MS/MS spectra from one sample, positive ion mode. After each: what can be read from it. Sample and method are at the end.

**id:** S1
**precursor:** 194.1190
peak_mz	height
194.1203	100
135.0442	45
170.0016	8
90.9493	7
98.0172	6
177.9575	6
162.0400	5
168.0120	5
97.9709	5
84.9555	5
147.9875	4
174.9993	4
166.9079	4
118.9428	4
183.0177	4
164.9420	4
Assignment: Ion formula C11H16NO2+; adduct and structure open. A better scan would help confirm this. Estimated probability 0.98. tR 1.5 min.
Fragment ions: 194.1203 = precursor; 135.0442 = C8H7O2+ (C3H9N lost)

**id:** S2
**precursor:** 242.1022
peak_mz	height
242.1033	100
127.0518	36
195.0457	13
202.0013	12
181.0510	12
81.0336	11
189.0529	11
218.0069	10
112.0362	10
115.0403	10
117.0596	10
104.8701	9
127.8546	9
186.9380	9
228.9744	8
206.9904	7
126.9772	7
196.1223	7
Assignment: Ion formula C9H17NNaO5+; adduct and structure open. This ion alone may not settle the call. tR 1.4 min.

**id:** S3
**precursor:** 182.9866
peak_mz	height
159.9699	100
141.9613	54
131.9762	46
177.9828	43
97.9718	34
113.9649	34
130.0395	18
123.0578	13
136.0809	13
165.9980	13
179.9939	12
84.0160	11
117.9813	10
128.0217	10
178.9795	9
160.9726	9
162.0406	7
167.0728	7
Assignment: Reads as inorganic or metal-containing ion. Estimated probability 0.80. tR 1.5 min.

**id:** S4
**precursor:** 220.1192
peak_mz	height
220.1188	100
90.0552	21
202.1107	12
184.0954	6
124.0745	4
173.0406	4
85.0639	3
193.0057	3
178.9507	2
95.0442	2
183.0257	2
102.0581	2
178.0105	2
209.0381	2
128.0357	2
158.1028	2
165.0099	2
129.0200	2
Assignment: [M+H]+ of C9H17NO5; best candidate, uncertain: pantothenic acid, CC(C)(CO)C(O)C(=O)NCCC(=O)O. Estimated probability 0.58. tR 1.5 min.
Possible structures for C9H17NO5 [M+H]+ (probability): 0.58 pantothenic acid, CC(C)(CO)C(O)C(=O)NCCC(=O)O; 0.42 other
Fragment ions: 220.1188 = precursor; 202.1107 = C9H16NO4+ (H2O lost); 90.0552 = C3H8NO2+ (C6H10O3 lost); 85.0639 = C5H9O+ (C4H9NO4 lost)

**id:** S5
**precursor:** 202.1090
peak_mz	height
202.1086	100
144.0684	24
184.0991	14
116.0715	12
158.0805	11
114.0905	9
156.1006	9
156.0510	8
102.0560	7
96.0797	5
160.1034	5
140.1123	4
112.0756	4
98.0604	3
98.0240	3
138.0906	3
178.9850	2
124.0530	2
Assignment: Ion formula C9H16NO4+; adduct and structure open. A better scan would help confirm this. tR 1.8 min.

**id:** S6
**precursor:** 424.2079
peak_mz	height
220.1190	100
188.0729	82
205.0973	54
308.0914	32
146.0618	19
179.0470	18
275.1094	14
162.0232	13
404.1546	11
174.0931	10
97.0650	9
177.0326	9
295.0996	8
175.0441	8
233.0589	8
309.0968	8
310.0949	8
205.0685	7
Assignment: Tentative formulas, best first: C20H30N3O7+ (score 0.16, explains 86%). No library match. tR 1.6 min.

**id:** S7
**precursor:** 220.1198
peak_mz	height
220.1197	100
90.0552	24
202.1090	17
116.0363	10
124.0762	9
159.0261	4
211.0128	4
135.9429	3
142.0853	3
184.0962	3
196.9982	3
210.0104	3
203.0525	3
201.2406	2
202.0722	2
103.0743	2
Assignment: Likely pantothenic acid, CC(C)(CO)C(O)C(=O)NCCC(=O)O (C9H17NO5, [M+H]+). Estimated probability 0.88. tR 1.4 min.
Possible structures for C9H17NO5 [M+H]+ (probability): 0.88 pantothenic acid, CC(C)(CO)C(O)C(=O)NCCC(=O)O; 0.12 other
Fragment ions: 220.1197 = precursor; 202.1090 = C9H16NO4+ (H2O lost); 184.0962 = C9H14NO3+ (2 H2O lost); 124.0762 = C7H10NO+ (C2H8O4 lost); 116.0363 = C4H6NO3+ (piece *C(=O)NCCC(=O)O); 90.0552 = C3H8NO2+ (C6H10O3 lost)

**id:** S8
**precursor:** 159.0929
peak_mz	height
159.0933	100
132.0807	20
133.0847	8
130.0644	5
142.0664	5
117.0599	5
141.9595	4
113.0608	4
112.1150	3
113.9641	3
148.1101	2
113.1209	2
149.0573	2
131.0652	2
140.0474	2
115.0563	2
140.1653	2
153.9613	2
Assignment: Likely formula C10H10N2 ([M+H]+, ion C10H11N2+). Estimated probability 0.88. tR 1.6 min.
Possible structures for C10H10N2 [M+H]+ (probability): 0.29 1,5-Naphthalenediamine, Nc1cccc2c(N)cccc12; 0.71 other
Fragment ions: 159.0933 = precursor; 142.0664 = C10H8N+ (NH3 lost); 132.0807 = C9H10N+ (HCN lost); 130.0644 = C9H8N+ (CH3N lost); 115.0563 = C9H7+ (CH4N2 lost)

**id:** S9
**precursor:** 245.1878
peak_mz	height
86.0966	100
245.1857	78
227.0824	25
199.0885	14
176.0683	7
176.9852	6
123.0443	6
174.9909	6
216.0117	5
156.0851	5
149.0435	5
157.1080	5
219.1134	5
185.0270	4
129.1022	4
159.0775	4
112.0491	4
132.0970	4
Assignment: Likely formula C12H24N2O3 ([M+H]+, ion C12H25N2O3+). Likely class: Carboxylic acids and derivatives. Estimated probability 0.72. tR 1.9 min.
Fragment ions: 245.1857 = precursor; 159.0775 = C6H11N2O3+ (C6H14 lost); 129.1022 = C6H13N2O+ (C6H12O2 lost); 123.0443 = C7H7O2+ (C5H18N2O lost); 86.0966 = C5H12N+ (C7H13NO3 lost)

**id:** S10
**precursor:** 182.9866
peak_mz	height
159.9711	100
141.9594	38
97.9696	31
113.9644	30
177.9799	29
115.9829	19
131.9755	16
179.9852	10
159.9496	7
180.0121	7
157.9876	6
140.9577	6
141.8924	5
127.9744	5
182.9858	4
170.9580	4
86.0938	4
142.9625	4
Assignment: Reads as inorganic or metal-containing ion. Estimated probability 0.80. tR 1.5 min.

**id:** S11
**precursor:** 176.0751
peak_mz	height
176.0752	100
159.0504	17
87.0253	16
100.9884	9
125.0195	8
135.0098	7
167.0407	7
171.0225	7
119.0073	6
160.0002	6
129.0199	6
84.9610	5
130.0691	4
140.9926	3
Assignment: Ion formula C7H14NO2S+; adduct and structure open. A better scan would help confirm this. tR 1.5 min.

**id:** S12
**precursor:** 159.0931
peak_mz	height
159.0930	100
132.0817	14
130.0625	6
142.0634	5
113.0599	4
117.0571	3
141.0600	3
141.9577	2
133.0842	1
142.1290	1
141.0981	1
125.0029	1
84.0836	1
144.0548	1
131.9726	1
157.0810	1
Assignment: Ion formula C10H11N2+; adduct and structure open. A better scan would help confirm this. tR 1.6 min.

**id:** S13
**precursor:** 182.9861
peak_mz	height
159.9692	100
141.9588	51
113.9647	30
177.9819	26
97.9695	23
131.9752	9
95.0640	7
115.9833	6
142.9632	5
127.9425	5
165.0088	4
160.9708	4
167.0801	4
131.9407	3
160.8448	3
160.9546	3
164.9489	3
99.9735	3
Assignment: Reads as inorganic or metal-containing ion. Estimated probability 0.80. tR 1.5 min.

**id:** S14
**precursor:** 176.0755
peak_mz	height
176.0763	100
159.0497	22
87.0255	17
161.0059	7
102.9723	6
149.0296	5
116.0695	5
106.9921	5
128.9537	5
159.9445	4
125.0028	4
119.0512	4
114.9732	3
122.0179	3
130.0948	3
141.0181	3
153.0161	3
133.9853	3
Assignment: Ion formula C7H14NO2S+; adduct and structure open. A better scan would help confirm this. tR 1.5 min.

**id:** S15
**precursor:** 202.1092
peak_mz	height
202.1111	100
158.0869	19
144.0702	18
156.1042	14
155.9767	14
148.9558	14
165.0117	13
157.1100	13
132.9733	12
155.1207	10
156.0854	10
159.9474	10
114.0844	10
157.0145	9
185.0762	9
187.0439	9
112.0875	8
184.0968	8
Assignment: Ion formula C9H16NO4+; adduct and structure open. A better scan would help confirm this. tR 1.8 min.

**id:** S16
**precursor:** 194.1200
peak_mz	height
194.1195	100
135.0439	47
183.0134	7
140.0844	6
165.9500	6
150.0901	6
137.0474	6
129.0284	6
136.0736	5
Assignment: Ion formula C11H16NO2+; adduct and structure open. A better scan would help confirm this. Estimated probability 0.95. tR 1.5 min.
Fragment ions: 194.1195 = precursor; 135.0439 = C8H7O2+ (C3H9N lost)

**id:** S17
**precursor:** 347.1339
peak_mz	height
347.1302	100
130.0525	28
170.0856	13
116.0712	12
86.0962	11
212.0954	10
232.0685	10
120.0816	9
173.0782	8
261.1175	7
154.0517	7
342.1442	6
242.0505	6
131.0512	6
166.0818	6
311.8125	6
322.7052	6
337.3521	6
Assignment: Small ions: 116.0712 C5H10NO2+, 86.0962 C5H12N+. Commonly read as 86.0962 (leucine or isoleucine immonium), though other structures fit. Formula: undetermined. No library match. tR 1.7 min.

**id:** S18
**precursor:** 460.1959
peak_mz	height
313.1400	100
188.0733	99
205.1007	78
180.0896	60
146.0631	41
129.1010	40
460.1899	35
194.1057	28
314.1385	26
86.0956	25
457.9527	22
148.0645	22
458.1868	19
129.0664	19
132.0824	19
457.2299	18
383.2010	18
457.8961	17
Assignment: [M+H]+ of C20H25N7O6; best candidate, uncertain: 5-methyltetrahydrofolic acid, CN1c2c(nc(N)[nH]c2=O)NCC1CNc1ccc(C(=O)NC(CCC(=O)O)C(=O)O)cc1. Estimated probability 0.58. tR 1.6 min.
Possible structures for C20H25N7O6 [M+H]+ (probability): 0.58 5-methyltetrahydrofolic acid, CN1c2c(nc(N)[nH]c2=O)NCC1CNc1ccc(C(=O)NC(CCC(=O)O)C(=O)O)cc1; 0.11 Nc1nc2c(c(=O)[nH]1)NC(CCNc1ccc(C(=O)NC(CCC(=O)O)C(=O)O)cc1)CN2; 0.31 other
Fragment ions: 314.1385 = C14H16N7O2+ (C6H10O4 lost); 188.0733 = C11H10NO2+; 132.0824 = C9H10N+; 129.0664 = C5H9N2O2+; 86.0956 = C5H12N+

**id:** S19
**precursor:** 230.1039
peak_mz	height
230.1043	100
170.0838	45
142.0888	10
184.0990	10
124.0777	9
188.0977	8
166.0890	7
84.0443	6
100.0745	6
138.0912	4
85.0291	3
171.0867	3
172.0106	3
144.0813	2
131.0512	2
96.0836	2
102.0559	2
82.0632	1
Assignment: Best ion formula, uncertain: C10H16NO5+. Estimated probability 0.57. tR 1.8 min.
Fragment ions: 230.1043 = precursor; 184.0990 = C9H14NO3+ (CH2O2 lost); 170.0838 = C8H12NO3+ (C2H4O2 lost); 166.0890 = C9H12NO2+ (CH2O2 + H2O lost); 142.0888 = C7H12NO2+ (C3H4O3 lost); 138.0912 = C8H12NO+ (C2H4O4 lost); 124.0777 = C7H10NO+ (C3H6O4 lost); 85.0291 = C4H5O2+ (C6H11NO3 lost); 84.0443 = C4H6NO+ (C6H10O4 lost)

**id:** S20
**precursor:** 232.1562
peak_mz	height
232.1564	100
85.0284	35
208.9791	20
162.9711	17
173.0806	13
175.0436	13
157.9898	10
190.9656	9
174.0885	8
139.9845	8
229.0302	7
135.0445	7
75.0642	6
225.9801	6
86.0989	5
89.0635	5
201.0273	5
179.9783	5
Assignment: Ion formula C11H22NO4+; adduct and structure open. A better scan would help confirm this. tR 1.4 min.

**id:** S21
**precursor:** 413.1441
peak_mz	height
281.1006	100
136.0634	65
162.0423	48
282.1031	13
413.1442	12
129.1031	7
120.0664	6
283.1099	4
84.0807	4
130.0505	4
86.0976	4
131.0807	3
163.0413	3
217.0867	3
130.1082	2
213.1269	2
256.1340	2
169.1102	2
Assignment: [M+H]+ of C15H20N6O8; best candidate, uncertain: N6-Threonylcarbamoyladenosine, CC(O)C(NC(=O)Nc1ncnc2c1ncn2C1OC(CO)C(O)C1O)C(=O)O. Estimated probability 0.63. tR 1.7 min.
Possible structures for C15H20N6O8 [M+H]+ (probability): 0.63 N6-Threonylcarbamoyladenosine, CC(O)C(NC(=O)Nc1ncnc2c1ncn2C1OC(CO)C(O)C1O)C(=O)O; 0.37 other
Fragment ions: 413.1442 = precursor; 136.0634 = C5H6N5+; 129.1031 = C6H13N2O+; 120.0664 = C4H10NO3+

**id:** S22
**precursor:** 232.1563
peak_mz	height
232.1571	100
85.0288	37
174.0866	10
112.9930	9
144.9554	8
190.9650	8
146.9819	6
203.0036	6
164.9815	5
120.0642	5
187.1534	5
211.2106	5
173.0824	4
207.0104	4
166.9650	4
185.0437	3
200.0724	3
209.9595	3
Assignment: Ion formula C11H22NO4+; adduct and structure open. tR 1.5 min.

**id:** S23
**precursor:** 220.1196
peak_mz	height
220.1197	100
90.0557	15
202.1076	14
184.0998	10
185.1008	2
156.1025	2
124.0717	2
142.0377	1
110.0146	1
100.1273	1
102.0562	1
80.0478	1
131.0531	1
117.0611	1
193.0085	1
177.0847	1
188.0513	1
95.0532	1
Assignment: Likely pantothenic acid, CC(C)(CO)C(O)C(=O)NCCC(=O)O (C9H17NO5, [M+H]+). Estimated probability 0.85. tR 1.5 min.
Possible structures for C9H17NO5 [M+H]+ (probability): 0.85 pantothenic acid, CC(C)(CO)C(O)C(=O)NCCC(=O)O; 0.15 other
Fragment ions: 220.1197 = precursor; 202.1076 = C9H16NO4+ (H2O lost); 184.0998 = C9H14NO3+ (2 H2O lost); 156.1025 = C8H14NO2+ (CH2O2 + H2O lost); 102.0562 = C4H8NO2+ (C5H10O3 lost); 90.0557 = C3H8NO2+ (C6H10O3 lost)

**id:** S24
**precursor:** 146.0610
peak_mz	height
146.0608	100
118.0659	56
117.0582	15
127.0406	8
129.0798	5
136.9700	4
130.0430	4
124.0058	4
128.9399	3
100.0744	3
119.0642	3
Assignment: Ion formula C9H8NO+; adduct and structure open. A better scan would help confirm this. Estimated probability 0.97. tR 1.6 min.
Fragment ions: 146.0608 = precursor; 118.0659 = C8H8N+ (CO lost)

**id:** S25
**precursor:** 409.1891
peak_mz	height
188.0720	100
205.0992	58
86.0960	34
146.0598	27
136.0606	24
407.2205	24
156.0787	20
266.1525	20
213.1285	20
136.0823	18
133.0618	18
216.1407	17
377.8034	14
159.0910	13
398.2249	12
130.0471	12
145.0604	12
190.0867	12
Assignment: Ion formula C22H25N4O4+; adduct and structure open. A better scan would help confirm this. Estimated probability 0.92. tR 1.7 min.
Fragment ions: 266.1525 = C13H20N3O3+ (C9H5NO lost); 216.1407 = C14H18NO+ (C8H7N3O3 lost); 213.1285 = C15H17O+ (C7H8N4O3 lost); 205.0992 = C11H13N2O2+; 190.0867 = C11H12NO2+; 188.0720 = C11H10NO2+; 156.0787 = C6H10N3O2+; 145.0604 = C5H9N2O3+; 136.0606 = C4H10NO4+; 133.0618 = C4H9N2O3+; 86.0960 = C5H12N+

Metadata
Source: Mus musculus
MS platform: maXis
Material: fetal brain
Treatment: poly I:C, Streptococcus
Study: CalTech murine model autism study 2nd set
